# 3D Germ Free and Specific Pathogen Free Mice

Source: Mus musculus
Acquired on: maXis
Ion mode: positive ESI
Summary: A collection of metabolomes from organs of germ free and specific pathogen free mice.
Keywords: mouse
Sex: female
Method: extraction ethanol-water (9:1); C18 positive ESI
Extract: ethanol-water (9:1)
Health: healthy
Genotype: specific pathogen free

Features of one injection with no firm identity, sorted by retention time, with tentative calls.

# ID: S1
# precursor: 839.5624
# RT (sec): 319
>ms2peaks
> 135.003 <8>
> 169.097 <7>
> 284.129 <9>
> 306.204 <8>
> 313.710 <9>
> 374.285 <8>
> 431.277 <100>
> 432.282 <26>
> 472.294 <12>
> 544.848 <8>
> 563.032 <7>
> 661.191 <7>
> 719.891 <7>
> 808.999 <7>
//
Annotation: Tentative composition C48H80NaO10+.

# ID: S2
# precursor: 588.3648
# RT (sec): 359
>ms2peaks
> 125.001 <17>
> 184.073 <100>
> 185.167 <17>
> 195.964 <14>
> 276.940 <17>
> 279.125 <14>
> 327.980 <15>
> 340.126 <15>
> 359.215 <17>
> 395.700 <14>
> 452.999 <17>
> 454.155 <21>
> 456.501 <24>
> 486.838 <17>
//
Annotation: Tentatively the lipid PC 22:3 (C30H54NO8P, [M+H]+). Some main peaks are unassigned, so the spectrum may be mixed.

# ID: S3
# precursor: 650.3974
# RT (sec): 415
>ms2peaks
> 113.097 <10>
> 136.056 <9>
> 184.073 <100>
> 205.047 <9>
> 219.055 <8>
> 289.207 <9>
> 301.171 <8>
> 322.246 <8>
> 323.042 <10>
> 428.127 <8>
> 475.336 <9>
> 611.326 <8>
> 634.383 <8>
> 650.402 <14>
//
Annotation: Tentative composition C32H61NO10P+. A better scan would help confirm this.
Annotated peaks: 205.047 C4H14O7P+ | 475.336 C29H48O3P+ | 650.402 C32H61NO10P+ (precursor)

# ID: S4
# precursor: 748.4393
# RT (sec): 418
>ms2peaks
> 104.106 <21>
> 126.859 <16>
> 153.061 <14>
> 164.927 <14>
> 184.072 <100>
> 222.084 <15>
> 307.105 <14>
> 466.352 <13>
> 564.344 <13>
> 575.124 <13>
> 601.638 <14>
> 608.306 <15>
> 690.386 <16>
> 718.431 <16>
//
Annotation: Neutral losses: CH2O to 718.431. Fragments with one fitting formula: 104.106 C5H14NO+.

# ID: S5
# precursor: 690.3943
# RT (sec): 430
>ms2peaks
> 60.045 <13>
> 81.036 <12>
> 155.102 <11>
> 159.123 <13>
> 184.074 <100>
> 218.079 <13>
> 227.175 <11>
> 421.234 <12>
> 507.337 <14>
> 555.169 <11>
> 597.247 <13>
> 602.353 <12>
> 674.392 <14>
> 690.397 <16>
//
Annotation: Tentatively the lipid PC 26:4;O3 (C34H60NO11P, [M+H]+). A better scan would help confirm this.
Annotated peaks: 60.045 C2H6NO+ | 218.079 C5H17NO6P+ | 421.234 C20H38O7P+ | 690.397 C34H61NO11P+ (precursor)

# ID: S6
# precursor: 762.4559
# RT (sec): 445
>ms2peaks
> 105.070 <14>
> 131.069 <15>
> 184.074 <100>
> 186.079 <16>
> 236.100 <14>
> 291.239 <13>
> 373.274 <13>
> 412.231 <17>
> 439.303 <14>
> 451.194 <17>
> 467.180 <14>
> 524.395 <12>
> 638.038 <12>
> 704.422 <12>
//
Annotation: Fragments with one fitting formula: 105.070 C8H9+.

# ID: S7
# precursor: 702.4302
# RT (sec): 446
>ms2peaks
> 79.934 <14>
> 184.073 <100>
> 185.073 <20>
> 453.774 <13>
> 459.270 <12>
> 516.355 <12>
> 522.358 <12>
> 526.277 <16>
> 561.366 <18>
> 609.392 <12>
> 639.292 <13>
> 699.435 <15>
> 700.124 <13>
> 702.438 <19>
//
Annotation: No confident match or formula.

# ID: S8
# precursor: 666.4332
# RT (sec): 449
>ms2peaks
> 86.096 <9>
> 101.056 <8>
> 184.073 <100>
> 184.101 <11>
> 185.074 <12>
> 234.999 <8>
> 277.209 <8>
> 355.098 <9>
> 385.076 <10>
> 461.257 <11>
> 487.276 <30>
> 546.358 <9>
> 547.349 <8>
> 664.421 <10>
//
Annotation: Tentative composition C33H65NO10P+. Likely class: Glycerophospholipids.
Annotated peaks: 86.096 C5H12N+ | 234.999 C7H8O7P+ | 546.358 C28H53NO7P+
